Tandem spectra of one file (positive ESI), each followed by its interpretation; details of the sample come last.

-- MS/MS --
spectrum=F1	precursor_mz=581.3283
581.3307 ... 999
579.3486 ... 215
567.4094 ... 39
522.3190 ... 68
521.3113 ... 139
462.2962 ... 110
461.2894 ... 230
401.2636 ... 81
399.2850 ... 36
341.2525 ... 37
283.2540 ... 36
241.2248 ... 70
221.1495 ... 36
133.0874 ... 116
Best ion formula, uncertain: C31H49O10+. A better scan would help confirm this. tR 397 s.

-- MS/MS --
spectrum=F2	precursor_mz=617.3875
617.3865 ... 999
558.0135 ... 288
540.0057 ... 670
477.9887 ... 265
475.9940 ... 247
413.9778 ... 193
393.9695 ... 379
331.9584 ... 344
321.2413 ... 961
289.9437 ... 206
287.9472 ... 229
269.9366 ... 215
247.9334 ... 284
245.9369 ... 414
Best ion formula, uncertain: C30H58NaO11+. The call may need more than this one scan. Much of the strong signal is not assigned to this ion. tR 397 s.

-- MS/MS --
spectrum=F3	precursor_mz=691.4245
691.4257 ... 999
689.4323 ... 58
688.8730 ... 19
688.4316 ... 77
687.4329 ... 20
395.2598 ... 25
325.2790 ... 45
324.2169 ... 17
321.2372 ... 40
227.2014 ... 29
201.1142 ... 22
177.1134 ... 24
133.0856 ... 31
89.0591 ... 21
Best ion formula, uncertain: C33H64NaO13+. This ion alone may not settle the call. tR 399 s.

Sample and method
Species: Homo sapiens
Acquired on: maXis impact HD
Study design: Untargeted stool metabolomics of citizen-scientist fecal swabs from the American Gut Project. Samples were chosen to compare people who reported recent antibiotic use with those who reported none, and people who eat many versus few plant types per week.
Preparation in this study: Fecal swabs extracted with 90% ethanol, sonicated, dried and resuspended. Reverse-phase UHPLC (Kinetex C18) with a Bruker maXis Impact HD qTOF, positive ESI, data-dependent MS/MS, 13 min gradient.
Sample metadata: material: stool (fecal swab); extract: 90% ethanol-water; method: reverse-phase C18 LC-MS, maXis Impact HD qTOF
Study: American Gut Phase 1 - Metabolomics
